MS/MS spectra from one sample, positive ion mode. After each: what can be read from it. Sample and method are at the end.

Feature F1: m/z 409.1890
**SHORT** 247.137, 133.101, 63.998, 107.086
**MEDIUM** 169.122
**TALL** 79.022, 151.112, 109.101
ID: By mass alone: 169.122 C10H17O2+, 151.112 C10H15O+, 109.101 C8H13+. Formula candidates: C18H33O8S+ (96% of fragment height).

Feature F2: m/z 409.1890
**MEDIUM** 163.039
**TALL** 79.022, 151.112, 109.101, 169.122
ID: By mass alone: 169.122 C10H17O2+, 151.112 C10H15O+, 109.101 C8H13+. Formula candidates: C18H33O8S+ (100% of fragment height).

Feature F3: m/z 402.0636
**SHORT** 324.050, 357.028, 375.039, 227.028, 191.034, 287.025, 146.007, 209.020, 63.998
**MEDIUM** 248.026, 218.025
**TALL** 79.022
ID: Not annotated.

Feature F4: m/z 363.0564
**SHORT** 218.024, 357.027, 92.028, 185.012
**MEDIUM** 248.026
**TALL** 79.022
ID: Formula candidates: C17H16ClN2O3S+ (75% of fragment height).

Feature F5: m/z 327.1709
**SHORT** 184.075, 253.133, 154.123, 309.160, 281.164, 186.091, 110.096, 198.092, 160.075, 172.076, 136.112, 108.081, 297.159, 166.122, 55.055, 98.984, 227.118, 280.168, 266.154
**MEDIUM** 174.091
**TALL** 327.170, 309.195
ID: Losses from the precursor: H2O to 309.160. By mass alone: 166.122 C10H16NO+, 154.123 C9H16NO+, 136.112 C9H14N+, 110.096 C7H12N+, 108.081 C7H10N+.

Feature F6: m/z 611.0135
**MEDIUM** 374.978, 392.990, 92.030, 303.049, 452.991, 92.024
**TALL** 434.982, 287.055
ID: Losses from the precursor: C6H8O6 to 434.982. By mass alone: 92.024 C4H2N3+.

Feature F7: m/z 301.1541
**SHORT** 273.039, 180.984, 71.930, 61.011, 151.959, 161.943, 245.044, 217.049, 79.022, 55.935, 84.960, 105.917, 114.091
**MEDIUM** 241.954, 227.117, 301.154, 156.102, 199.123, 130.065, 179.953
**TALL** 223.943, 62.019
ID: Best ion formula, uncertain: C17H21N2O3+. May be an in-source fragment. Some main peaks are unassigned, so the spectrum may be mixed.

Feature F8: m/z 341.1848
**SHORT** 315.197
**MEDIUM** 314.194
**TALL** 313.191 [C19H25N2O2+ (CO lost)]
ID: Best ion formula, uncertain: C20H25N2O3+. A better scan would help confirm this.

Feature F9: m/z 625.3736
**SHORT** 315.197
**MEDIUM** 314.194
**TALL** 313.191 [C19H25N2O2+]
ID: Likely formula C19H24N2O2 ([2M+H]+, ion C38H49N4O4+). This ion alone may not settle the call.

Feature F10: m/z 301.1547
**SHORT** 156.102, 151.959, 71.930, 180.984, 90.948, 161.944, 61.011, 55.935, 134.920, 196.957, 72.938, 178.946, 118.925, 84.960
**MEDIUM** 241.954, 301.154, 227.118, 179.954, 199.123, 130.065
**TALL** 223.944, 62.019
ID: Best ion formula, uncertain: C17H21N2O3+. May be an in-source fragment. Some main peaks are unassigned, so the spectrum may be mixed.

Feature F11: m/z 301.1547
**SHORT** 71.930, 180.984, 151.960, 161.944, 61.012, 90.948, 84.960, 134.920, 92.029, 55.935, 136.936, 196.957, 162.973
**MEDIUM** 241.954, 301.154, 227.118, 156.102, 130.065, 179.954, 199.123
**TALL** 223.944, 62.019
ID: Best ion formula, uncertain: C17H21N2O3+. May be an in-source fragment. Some main peaks are unassigned, so the spectrum may be mixed.

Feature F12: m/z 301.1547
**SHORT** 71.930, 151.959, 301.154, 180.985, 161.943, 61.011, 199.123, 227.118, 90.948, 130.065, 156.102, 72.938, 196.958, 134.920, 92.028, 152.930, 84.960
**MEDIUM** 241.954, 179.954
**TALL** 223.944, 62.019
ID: Best ion formula, uncertain: C17H21N2O3+. May be an in-source fragment. Some main peaks are unassigned, so the spectrum may be mixed.

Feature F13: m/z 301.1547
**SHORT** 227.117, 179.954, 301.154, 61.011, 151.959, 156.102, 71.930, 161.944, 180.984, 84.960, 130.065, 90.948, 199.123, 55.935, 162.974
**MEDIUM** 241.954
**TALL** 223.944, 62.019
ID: Best ion formula, uncertain: C17H21N2O3+. May be an in-source fragment. Some main peaks are unassigned, so the spectrum may be mixed.

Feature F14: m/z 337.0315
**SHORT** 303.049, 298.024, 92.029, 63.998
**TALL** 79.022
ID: Best ion formula, uncertain: C16H10NaO7+. A better scan would help confirm this. Some main peaks are unassigned, so the spectrum may be mixed.

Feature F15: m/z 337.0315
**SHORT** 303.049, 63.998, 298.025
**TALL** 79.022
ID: Best ion formula, uncertain: C16H10NaO7+. A better scan would help confirm this. Some main peaks are unassigned, so the spectrum may be mixed.

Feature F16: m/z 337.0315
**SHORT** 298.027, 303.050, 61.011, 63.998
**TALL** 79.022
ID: Best ion formula, uncertain: C16H10NaO7+. A better scan would help confirm this. Some main peaks are unassigned, so the spectrum may be mixed.

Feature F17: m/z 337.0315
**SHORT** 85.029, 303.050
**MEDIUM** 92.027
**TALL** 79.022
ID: Best ion formula, uncertain: C16H10NaO7+. A better scan would help confirm this. Some main peaks are unassigned, so the spectrum may be mixed.

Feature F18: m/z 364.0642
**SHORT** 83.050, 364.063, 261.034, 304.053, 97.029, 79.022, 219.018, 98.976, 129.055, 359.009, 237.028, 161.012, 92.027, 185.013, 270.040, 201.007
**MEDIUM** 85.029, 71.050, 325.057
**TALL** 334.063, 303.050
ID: By mass alone: 129.055 C6H9O3+, 97.029 C5H5O2+, 85.029 C4H5O2+, 83.050 C5H7O+.

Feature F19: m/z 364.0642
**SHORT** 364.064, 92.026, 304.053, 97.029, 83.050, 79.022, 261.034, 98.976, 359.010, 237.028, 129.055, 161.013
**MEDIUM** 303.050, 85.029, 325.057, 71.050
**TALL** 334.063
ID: By mass alone: 97.029 C5H5O2+, 85.029 C4H5O2+, 83.050 C5H7O+.

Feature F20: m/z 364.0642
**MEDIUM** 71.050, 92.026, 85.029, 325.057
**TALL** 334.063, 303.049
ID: By mass alone: 85.029 C4H5O2+, 71.050 C4H7O+.

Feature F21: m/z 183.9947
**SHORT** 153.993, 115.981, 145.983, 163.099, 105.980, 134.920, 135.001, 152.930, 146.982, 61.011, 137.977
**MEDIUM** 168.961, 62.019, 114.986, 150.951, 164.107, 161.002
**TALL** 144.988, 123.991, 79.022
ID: Likely inorganic or metal-containing ion.

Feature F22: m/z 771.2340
**SHORT** 85.029 [C4H5O2+], 71.050 [C4H7O+], 479.119 [C22H23O12+], 129.054 [C6H9O3+], 302.042
**TALL** 317.065 [C16H13O7+]
ID: [M+H]+ of C34H42O20; a weak lead is COc1cc(-c2oc3cc(OC4OC(COC5OC(C)C(O)C(O)C5O)C(O)C(O)C4O)cc(O)c3c(=O)c2OC2OC(C)C(O)C(O)C2O)ccc1O or something close to it.
